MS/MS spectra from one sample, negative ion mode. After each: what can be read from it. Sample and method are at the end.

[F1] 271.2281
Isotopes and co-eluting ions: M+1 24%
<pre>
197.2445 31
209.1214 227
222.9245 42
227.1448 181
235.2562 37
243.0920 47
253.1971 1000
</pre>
Ion formula probably C16H31O3-. A better scan would help confirm this. Much of the strong signal is not assigned to this ion. Retention 6068 s. CE 35.

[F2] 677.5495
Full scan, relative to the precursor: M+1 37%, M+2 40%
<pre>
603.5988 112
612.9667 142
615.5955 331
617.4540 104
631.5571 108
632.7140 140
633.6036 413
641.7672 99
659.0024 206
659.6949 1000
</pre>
Reads as inorganic or metal-containing ion. Estimated probability 0.65. Retention 6069 s. CE 35.

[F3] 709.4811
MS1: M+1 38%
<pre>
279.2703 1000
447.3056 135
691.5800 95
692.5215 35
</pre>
Ion C40H70O8P-, likely [M-H]- of C40H71O8P; structure open. Likely class: Glycerophospholipids. A better scan would help confirm this. Estimated probability 0.80. Retention 6070 s. CE 35.
Chance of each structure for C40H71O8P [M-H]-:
- CCCCC=CCC=CCCCCCCCC(=O)OCC(COP(=O)(O)OCC)OC(=O)CCCCCCCC=CCC=CCCCCC 0.18
- CCCCCC=CCC=CCCCCCCCC(=O)OCC(COP(=O)(O)OC)OC(=O)CCCCCCCC=CCC=CCCCCC 0.17
- CCCC=CCC=CCCCCCCCC(=O)OCC(COP(=O)(O)OCCC)OC(=O)CCCCCCCC=CCC=CCCCCC 0.04
- other 0.61

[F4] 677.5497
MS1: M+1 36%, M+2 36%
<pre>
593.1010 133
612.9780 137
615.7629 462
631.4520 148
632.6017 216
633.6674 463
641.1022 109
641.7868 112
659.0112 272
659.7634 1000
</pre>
Reads as inorganic or metal-containing ion. Estimated probability 0.65. Retention 6071 s. CE 35.

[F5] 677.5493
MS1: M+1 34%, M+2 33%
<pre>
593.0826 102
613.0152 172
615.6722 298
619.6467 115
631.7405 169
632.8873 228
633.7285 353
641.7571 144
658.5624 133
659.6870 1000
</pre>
Reads as inorganic or metal-containing ion. Estimated probability 0.65. Retention 6074 s. CE 35.

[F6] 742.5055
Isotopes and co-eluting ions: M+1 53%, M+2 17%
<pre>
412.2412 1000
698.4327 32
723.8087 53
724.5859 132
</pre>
Candidate ion formulas, none certain: C47H68NO6-, score 0.32. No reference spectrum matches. Retention 6075 s. CE 35.

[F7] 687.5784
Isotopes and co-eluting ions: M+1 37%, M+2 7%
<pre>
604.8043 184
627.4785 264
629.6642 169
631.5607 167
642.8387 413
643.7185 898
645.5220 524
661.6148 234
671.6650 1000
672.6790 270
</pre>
Reads as inorganic or metal-containing ion. Estimated probability 0.65. Retention 6077 s. CE 35.

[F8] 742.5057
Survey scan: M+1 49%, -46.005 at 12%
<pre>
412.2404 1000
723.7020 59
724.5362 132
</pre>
Candidate ion formulas, none certain: C47H68NO6-, score 0.50. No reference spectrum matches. Retention 6082 s. CE 35.

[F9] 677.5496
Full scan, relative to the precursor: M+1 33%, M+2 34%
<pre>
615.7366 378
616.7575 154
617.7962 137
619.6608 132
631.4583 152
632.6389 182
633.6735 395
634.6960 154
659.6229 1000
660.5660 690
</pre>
Reads as inorganic or metal-containing ion. Estimated probability 0.65. Retention 6087 s. CE 35.

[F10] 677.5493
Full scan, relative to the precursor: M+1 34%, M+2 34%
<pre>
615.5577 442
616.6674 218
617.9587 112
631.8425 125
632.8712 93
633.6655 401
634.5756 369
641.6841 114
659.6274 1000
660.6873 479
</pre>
Reads as inorganic or metal-containing ion. Estimated probability 0.65. Retention 6089 s. CE 35.

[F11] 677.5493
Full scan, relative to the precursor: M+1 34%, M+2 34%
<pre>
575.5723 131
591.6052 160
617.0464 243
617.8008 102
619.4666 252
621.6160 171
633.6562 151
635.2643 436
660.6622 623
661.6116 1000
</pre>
Reads as inorganic or metal-containing ion. Estimated probability 0.65. Retention 6090 s. CE 35.

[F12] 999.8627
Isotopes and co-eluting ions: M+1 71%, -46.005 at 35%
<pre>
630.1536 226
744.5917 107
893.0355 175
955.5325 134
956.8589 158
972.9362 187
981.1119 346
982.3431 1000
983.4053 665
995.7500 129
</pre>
Ion formula probably C63H115O8-. A better scan would help confirm this. Much of the strong signal is not assigned to this ion. Retention 6092 s. CE 35.

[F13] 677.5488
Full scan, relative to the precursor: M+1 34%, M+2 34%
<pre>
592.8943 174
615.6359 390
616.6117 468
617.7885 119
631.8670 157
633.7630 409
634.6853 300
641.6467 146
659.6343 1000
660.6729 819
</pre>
Reads as inorganic or metal-containing ion. Estimated probability 0.65. Retention 6092 s. CE 35.

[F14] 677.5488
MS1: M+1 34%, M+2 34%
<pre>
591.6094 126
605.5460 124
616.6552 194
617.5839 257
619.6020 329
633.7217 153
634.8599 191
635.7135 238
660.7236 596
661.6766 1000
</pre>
Reads as inorganic or metal-containing ion. Estimated probability 0.65. Retention 6092 s. CE 35.

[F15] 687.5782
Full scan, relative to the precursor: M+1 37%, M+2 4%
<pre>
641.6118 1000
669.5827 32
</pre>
Reads as inorganic or metal-containing ion. A better scan would help confirm this. Estimated probability 0.78. Retention 6094 s. CE 35.

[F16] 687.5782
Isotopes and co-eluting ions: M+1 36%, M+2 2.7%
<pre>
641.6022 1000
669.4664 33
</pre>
Reads as inorganic or metal-containing ion. A better scan would help confirm this. Estimated probability 0.78. Retention 6096 s. CE 35.

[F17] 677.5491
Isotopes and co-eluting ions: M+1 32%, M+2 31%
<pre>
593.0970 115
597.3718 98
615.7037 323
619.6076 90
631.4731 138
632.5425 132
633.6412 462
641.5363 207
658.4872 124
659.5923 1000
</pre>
Reads as inorganic or metal-containing ion. Estimated probability 0.65. Retention 6097 s. CE 35.

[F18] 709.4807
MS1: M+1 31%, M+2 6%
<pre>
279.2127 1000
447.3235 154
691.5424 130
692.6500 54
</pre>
Candidate ion formulas, none certain: C42H65N2O7-, score 0.09. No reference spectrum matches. Retention 6098 s. CE 35.

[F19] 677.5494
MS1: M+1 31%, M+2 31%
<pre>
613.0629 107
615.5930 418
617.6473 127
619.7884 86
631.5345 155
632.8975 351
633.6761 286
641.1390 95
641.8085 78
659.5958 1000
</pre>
Reads as inorganic or metal-containing ion. Estimated probability 0.65. Retention 6099 s. CE 35.

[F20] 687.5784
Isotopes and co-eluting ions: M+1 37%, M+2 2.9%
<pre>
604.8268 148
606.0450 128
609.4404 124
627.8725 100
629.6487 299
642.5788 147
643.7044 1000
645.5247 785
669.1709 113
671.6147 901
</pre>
Reads as inorganic or metal-containing ion. A better scan would help confirm this. Estimated probability 0.78. Retention 6099 s. CE 35.

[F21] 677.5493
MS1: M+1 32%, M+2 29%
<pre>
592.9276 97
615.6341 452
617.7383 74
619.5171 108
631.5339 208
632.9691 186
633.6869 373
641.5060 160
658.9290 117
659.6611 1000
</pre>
Reads as inorganic or metal-containing ion. Estimated probability 0.65. Retention 6101 s. CE 35.

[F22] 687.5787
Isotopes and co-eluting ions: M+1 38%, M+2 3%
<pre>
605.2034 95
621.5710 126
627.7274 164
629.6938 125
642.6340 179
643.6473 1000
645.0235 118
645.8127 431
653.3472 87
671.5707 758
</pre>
Reads as inorganic or metal-containing ion. Estimated probability 0.65. Retention 6102 s. CE 35.

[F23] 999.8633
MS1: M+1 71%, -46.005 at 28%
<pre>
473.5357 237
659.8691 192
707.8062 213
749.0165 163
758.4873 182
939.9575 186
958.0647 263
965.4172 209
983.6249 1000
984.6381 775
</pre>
Ion formula probably C63H115O8-. A better scan would help confirm this. Much of the strong signal is not assigned to this ion. Retention 6102 s. CE 35.

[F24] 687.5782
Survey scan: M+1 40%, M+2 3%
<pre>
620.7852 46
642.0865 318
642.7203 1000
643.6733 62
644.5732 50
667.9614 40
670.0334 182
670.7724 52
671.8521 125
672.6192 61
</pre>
Reads as inorganic or metal-containing ion. Estimated probability 0.65. Retention 6104 s. CE 35.

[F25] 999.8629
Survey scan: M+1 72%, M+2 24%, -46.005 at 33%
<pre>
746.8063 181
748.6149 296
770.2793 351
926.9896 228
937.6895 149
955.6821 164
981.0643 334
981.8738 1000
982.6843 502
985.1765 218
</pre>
Ion formula probably C63H115O8-. A better scan would help confirm this. Much of the strong signal is not assigned to this ion. Retention 6104 s. CE 35.

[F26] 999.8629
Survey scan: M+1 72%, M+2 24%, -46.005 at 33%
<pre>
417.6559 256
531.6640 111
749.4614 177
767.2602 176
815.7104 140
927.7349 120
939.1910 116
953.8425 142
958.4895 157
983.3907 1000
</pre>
Ion formula probably C63H115O8-. A better scan would help confirm this. Much of the strong signal is not assigned to this ion. Retention 6104 s. CE 35.

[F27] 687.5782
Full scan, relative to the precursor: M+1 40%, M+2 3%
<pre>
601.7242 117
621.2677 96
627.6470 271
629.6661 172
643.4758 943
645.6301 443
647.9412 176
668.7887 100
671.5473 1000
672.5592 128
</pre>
Reads as inorganic or metal-containing ion. A better scan would help confirm this. Estimated probability 0.78. Retention 6105 s. CE 35.

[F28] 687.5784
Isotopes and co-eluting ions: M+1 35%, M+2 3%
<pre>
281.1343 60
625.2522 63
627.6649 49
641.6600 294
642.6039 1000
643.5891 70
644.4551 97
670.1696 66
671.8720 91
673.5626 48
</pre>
Reads as inorganic or metal-containing ion. A better scan would help confirm this. Estimated probability 0.78. Retention 6106 s. CE 35.

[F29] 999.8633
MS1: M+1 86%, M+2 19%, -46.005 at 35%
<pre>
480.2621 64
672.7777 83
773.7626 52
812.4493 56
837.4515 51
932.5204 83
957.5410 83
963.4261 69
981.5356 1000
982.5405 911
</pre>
Ion formula probably C63H115O8-. A better scan would help confirm this. Much of the strong signal is not assigned to this ion. Retention 6107 s. CE 35.

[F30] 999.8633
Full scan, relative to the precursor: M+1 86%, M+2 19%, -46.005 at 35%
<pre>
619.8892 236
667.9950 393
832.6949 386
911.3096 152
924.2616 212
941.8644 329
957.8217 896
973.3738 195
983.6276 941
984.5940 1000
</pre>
Ion formula probably C63H115O8-. A better scan would help confirm this. Much of the strong signal is not assigned to this ion. Retention 6107 s. CE 35.

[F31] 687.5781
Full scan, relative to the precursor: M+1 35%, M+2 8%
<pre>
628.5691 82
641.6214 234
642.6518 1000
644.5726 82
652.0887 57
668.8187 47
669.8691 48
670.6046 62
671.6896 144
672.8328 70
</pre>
Reads as inorganic or metal-containing ion. Estimated probability 0.65. Retention 6109 s. CE 35.

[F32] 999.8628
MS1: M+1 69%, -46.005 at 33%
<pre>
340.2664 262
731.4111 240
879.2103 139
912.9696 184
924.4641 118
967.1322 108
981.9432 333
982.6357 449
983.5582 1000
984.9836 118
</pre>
Ion formula probably C63H115O8-. A better scan would help confirm this. Much of the strong signal is not assigned to this ion. Retention 6114 s. CE 35.

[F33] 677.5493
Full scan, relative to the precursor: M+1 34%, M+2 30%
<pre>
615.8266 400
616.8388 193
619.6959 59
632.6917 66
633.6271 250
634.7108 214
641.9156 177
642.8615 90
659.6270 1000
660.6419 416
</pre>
Reads as inorganic or metal-containing ion. Estimated probability 0.65. Retention 6114 s. CE 35.

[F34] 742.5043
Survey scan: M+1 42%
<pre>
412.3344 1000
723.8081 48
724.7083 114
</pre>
Candidate ion formulas, none certain: C47H68NO6-, score 0.40. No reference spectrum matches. Retention 6115 s. CE 35.

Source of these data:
Acquired on: LTQ-FT (Thermo Fisher Scientific)
Sample metadata: blank or medium control
Data set: LC-MS analysis of parsley
Accession: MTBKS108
